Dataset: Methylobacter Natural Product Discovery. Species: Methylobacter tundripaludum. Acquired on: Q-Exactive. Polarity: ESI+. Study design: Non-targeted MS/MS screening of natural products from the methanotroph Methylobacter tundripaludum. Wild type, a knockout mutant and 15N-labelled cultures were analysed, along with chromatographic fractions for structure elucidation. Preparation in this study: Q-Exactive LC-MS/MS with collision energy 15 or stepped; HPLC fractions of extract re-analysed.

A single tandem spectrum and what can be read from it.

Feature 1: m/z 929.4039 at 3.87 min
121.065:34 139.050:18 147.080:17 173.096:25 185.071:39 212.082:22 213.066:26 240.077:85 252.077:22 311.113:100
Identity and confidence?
Ion formula probably C46H57N8O13+. A better scan would help confirm this. Estimated probability 0.80.
Peak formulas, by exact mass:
  121.065 C8H9O+
  139.050 C6H7N2O2+
  147.080 C10H11O+
  173.096 C12H13O+
  185.071 C11H9N2O+
  212.082 C12H10N3O+
  213.066 C12H9N2O2+
  240.077 C13H10N3O2+
  252.077 C14H10N3O2+
